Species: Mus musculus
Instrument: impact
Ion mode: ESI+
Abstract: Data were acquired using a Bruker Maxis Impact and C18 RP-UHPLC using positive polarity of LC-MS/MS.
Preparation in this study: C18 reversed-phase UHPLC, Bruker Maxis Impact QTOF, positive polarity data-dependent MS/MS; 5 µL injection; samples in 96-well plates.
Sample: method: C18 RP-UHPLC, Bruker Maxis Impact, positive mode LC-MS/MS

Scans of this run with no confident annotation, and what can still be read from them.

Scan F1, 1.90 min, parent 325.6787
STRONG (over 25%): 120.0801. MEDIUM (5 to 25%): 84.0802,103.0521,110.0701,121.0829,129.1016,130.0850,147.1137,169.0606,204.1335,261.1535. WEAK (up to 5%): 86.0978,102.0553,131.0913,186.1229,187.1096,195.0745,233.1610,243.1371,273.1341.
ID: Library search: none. Formula: undetermined. Fragments with one fitting formula: 110.0701 C5H8N3+, 84.0802 C5H10N+.

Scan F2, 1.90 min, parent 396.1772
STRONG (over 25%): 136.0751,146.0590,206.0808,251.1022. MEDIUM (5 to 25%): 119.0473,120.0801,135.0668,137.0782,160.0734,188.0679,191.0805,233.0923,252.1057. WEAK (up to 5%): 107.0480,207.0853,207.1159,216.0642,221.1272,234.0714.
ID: [M+H]+ of C18H25N3O7; a weak lead is Asp-Tyr-Val, CC(C)C(NC(=O)C(Cc1ccc(O)cc1)NC(=O)C(N)CC(=O)O)C(=O)O or something close to it. Estimated probability 0.68.
Peaks:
  136.0751 = C8H10NO+
  146.0590 = C9H8NO+
  191.0805 = C10H11N2O2+
  206.0808 = C11H12NO3+ loss of C7H14N2O4
  216.0642 = C12H10NO3+ loss of C6H16N2O4
  221.1272 = C12H17N2O2+ loss of C6H9NO5
  234.0714 = C7H12N3O6+ loss of C11H14O
  251.1022 = C12H15N2O4+ loss of C6H11NO3
Possible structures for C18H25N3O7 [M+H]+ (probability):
  68% Asp-Tyr-Val, CC(C)C(NC(=O)C(Cc1ccc(O)cc1)NC(=O)C(N)CC(=O)O)C(=O)O
  32% not listed

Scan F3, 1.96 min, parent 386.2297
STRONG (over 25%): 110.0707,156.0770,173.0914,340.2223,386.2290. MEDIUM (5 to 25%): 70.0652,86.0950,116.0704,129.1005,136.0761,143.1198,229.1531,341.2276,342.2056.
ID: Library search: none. Tentative formulas, best first: C18H32N3O6+ 0.15. Losses from the precursor: CH2O2 to 340.2223. Fragments with one fitting formula: 116.0704 C5H10NO2+, 110.0707 C5H8N3+, 70.0652 C4H8N+.

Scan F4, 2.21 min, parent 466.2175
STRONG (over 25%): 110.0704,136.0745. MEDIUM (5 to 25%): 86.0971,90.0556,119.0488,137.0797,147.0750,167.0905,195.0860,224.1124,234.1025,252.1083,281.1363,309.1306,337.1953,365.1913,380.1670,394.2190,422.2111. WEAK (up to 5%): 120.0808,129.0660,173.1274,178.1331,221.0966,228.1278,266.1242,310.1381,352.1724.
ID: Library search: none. Tentative formulas, best first: C22H32N3O8+ 0.43. Fragments with one fitting formula: 147.0750 C5H11N2O3+, 110.0704 C5H8N3+.

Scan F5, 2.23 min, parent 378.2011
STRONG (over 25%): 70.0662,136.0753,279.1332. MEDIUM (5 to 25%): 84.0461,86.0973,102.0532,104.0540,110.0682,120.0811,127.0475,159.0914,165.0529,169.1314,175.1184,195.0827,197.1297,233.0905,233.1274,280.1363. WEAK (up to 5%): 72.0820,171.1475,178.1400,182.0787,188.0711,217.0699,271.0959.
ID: C19H28N3O5+; most likely C19H27N3O5 as [M+H]+. No structure assigned. This scan alone may not settle the call. Estimated probability 0.79.
Peaks:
  136.0753 = C8H10NO+
  159.0914 = C10H11N2+
  165.0529 = C9H9O3+
  171.1475 = C9H19N2O+
  233.0905 = C12H13N2O3+ loss of C7H15NO2
  233.1274 = C13H17N2O2+ loss of C6H11NO3
  271.0959 = C16H15O4+ loss of C3H13N3O
  279.1332 = C14H19N2O4+ loss of C5H9NO
Possible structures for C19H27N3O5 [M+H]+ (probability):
  47% Val-Pro-Tyr, CC(C)C(N)C(=O)N1CCCC1C(=O)NC(Cc1ccc(O)cc1)C(=O)O
  53% not listed

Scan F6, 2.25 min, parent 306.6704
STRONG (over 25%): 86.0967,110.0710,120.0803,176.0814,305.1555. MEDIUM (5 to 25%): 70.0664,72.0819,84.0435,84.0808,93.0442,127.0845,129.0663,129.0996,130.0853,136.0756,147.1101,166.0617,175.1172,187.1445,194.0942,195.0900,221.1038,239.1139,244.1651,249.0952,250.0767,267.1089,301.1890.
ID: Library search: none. Formula: undetermined. Fragments with one fitting formula: 93.0442 C5H5N2+, 86.0967 C5H12N+, 84.0808 C5H10N+, 84.0435 C4H6NO+.

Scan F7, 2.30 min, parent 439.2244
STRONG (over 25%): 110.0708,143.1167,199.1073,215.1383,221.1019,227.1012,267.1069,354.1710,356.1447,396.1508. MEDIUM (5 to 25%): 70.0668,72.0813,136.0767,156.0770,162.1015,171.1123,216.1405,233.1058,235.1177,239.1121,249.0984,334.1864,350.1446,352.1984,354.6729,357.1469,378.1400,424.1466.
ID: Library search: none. Formula: undetermined. Fragments with one fitting formula: 162.1015 C9H12N3+, 110.0708 C5H8N3+.

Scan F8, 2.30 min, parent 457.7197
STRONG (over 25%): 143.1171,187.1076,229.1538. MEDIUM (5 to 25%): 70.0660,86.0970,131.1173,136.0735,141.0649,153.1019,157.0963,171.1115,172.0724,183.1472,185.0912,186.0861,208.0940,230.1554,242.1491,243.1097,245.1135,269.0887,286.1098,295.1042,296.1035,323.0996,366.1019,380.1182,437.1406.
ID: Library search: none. Formula: undetermined. Fragments with one fitting formula: 157.0963 C7H13N2O2+, 153.1019 C8H13N2O+, 143.1171 C7H15N2O+, 141.0649 C6H9N2O2+, 131.1173 C6H15N2O+.

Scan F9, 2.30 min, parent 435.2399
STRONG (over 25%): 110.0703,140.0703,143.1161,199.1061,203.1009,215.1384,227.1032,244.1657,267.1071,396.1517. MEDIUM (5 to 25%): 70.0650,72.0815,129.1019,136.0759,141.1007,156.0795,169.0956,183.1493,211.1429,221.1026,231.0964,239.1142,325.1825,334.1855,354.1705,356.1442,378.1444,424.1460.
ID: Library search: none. Formula: undetermined. Fragments with one fitting formula: 156.0795 C11H10N+, 140.0703 C7H10NO2+, 129.1019 C6H13N2O+, 110.0703 C5H8N3+, 70.0650 C4H8N+.

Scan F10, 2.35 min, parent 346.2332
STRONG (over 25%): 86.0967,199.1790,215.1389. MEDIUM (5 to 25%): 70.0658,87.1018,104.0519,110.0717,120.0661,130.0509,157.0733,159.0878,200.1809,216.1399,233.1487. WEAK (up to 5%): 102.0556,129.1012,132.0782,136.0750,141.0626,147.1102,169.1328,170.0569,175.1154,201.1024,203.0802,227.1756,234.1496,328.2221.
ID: C16H32N3O5+; most likely C16H31N3O5 as [M+H]+. No structure assigned. Estimated probability 0.79.
Peaks:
  86.0967 = C5H12N+
  199.1790 = C11H23N2O+ loss of C5H9NO4
  233.1487 = C10H21N2O4+ loss of C6H11NO
  328.2221 = C16H30N3O4+ loss of H2O
Possible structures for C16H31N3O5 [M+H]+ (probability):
  9% Ile-Ile-Thr, CCC(C)C(N)C(=O)NC(C(=O)NC(C(=O)O)C(C)O)C(C)CC
  5% Leu-Leu-Thr, CC(C)CC(N)C(=O)NC(CC(C)C)C(=O)NC(C(=O)O)C(C)O
  3% CCC(C)C(NC(=O)C(N)CC(C)C)C(=O)NC(CCO)C(=O)O (in silico)
  83% not listed

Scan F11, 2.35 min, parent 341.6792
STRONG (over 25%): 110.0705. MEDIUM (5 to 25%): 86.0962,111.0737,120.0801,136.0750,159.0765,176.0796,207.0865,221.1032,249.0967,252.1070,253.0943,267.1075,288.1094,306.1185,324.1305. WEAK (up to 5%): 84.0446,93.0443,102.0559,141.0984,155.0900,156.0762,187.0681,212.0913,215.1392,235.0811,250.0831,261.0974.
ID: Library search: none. Formula: undetermined. Fragments with one fitting formula: 136.0750 C8H10NO+, 110.0705 C5H8N3+, 86.0962 C5H12N+.

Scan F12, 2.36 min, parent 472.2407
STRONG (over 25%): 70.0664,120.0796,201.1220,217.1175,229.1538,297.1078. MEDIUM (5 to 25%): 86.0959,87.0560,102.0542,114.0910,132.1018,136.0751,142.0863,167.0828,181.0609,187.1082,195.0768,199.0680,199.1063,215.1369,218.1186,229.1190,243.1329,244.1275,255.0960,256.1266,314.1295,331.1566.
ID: C20H34N5O8+; most likely C20H33N5O8 as [M+H]+. No structure assigned. Estimated probability 0.77.
Peaks:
  86.0959 = C5H12N+
  102.0542 = C4H8NO2+
  114.0910 = C6H12NO+
  132.1018 = C6H14NO2+
  136.0751 = C8H10NO+
  142.0863 = C7H12NO2+
  199.1063 = C9H15N2O3+
  201.1220 = C9H17N2O3+
  215.1369 = C10H19N2O3+
  217.1175 = C9H17N2O4+
  229.1190 = C13H15N3O+•
  229.1538 = C11H21N2O3+
  243.1329 = C11H19N2O4+
  244.1275 = C10H18N3O4+
  255.0960 = C11H15N2O5+
  256.1266 = C11H18N3O4+
  297.1078 = C13H17N2O6+ loss of C7H17N3O2
  314.1295 = C8H20N5O8+ loss of C12H14
Possible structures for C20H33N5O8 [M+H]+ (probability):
  17% CC(=O)NC(C(=O)NC(CC(N)=O)C(=O)N1CCCC1C(=O)NC(C(=O)O)C(C)O)C(C)C (in silico)
  83% not listed

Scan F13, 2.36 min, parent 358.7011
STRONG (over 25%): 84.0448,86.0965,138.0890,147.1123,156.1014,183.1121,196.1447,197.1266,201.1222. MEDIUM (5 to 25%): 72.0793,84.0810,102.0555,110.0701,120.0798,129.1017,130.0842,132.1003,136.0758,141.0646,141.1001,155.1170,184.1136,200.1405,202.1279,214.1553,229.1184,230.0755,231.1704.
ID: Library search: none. Formula: undetermined. Fragments with one fitting formula: 156.1014 C8H14NO2+, 155.1170 C8H15N2O+, 147.1123 C6H15N2O2+, 141.0646 C6H9N2O2+, 129.1017 C6H13N2O+, 110.0701 C5H8N3+, 86.0965 C5H12N+, 84.0810 C5H10N+.

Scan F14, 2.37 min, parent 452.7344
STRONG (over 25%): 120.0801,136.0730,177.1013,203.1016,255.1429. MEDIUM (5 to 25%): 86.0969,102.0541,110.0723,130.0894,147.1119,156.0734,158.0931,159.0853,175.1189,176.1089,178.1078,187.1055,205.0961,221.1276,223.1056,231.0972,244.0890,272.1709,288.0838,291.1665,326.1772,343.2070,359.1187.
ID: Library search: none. Formula: undetermined. Fragments with one fitting formula: 147.1119 C6H15N2O2+, 102.0541 C4H8NO2+.

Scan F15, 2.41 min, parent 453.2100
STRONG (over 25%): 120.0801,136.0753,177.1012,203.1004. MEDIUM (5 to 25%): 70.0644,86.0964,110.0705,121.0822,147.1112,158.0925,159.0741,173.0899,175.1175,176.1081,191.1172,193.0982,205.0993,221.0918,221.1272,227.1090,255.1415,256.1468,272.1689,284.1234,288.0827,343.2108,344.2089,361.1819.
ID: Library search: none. Formula: undetermined. Fragments with one fitting formula: 147.1112 C6H15N2O2+, 136.0753 C8H10NO+, 110.0705 C5H8N3+, 86.0964 C5H12N+, 70.0644 C4H8N+.

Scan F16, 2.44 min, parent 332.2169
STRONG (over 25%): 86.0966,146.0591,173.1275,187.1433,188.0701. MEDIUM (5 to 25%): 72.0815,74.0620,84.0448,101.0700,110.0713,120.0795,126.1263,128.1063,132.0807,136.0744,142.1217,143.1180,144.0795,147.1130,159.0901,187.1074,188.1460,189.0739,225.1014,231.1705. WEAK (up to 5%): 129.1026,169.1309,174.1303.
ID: C15H30N3O5+; most likely C15H29N3O5 as [M+H]+. No structure assigned. Estimated probability 0.77.
Peaks:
  84.0448 = C4H6NO+
  86.0966 = C5H12N+
  101.0700 = C4H9N2O+
  110.0713 = C5H8N3+
  126.1263 = C8H16N+
  128.1063 = C7H14NO+
  132.0807 = C9H10N+
  136.0744 = C8H10NO+ loss of C7H20N2O4
  142.1217 = C8H16NO+ loss of C7H14N2O4
  143.1180 = C7H15N2O+ loss of C8H15NO4
  144.0795 = C10H10N+ loss of C5H20N2O5
  146.0591 = C9H8NO+ loss of C6H22N2O4
  159.0901 = C10H11N2+ loss of C5H19NO5
  173.1275 = C8H17N2O2+ loss of C7H13NO3
  187.1074 = C8H15N2O3+ loss of C7H15NO2
  187.1433 = C9H19N2O2+ loss of C6H11NO3
Possible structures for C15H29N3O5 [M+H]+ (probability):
  10% Thr-Ile-Val, CCC(C)C(NC(=O)C(N)C(C)O)C(=O)NC(C(=O)O)C(C)C
  5% Thr-Leu-Val, CC(C)CC(NC(=O)C(N)C(C)O)C(=O)NC(C(=O)O)C(C)C
  85% not listed

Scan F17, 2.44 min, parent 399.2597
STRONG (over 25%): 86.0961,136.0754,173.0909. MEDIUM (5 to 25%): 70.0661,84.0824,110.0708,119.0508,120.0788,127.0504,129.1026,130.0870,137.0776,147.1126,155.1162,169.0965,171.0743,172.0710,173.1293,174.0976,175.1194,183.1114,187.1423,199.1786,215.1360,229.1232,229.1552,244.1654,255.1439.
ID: Best ion formula, uncertain: C19H35N4O5+. Estimated probability 0.81.
Peaks:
  86.0961 = C5H12N+
  110.0708 = C5H8N3+
  127.0504 = C5H7N2O2+
  136.0754 = C8H10NO+
  147.1126 = C6H15N2O2+
  155.1162 = C8H15N2O+
  169.0965 = C8H13N2O2+
  172.0710 = C6H10N3O3+
  173.0909 = C7H13N2O3+
  183.1114 = C9H15N2O2+
  187.1423 = C9H19N2O2+
  199.1786 = C11H23N2O+
  255.1439 = C11H19N4O3+ loss of C8H16O2

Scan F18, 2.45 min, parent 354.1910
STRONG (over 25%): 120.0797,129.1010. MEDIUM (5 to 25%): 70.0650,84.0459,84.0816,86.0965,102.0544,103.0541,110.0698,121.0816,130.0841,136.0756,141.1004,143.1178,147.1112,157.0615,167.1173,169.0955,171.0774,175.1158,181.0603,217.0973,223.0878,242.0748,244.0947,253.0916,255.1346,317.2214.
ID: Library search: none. Formula: undetermined. Fragments with one fitting formula: 167.1173 C9H15N2O+, 147.1112 C6H15N2O2+, 143.1178 C7H15N2O+, 136.0756 C8H10NO+, 110.0698 C5H8N3+, 103.0541 C8H7+, 102.0544 C4H8NO2+, 86.0965 C5H12N+, 70.0650 C4H8N+.

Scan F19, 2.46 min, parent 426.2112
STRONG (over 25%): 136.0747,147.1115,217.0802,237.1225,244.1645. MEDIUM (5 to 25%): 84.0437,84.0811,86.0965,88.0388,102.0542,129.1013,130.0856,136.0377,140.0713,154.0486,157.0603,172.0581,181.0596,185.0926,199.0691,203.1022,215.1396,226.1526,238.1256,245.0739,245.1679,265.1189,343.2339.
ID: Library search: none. Formula: undetermined. Fragments with one fitting formula: 157.0603 C6H9N2O3+, 147.1115 C6H15N2O2+, 130.0856 C6H12NO2+, 102.0542 C4H8NO2+, 88.0388 C3H6NO2+, 86.0965 C5H12N+, 84.0811 C5H10N+, 84.0437 C4H6NO+.
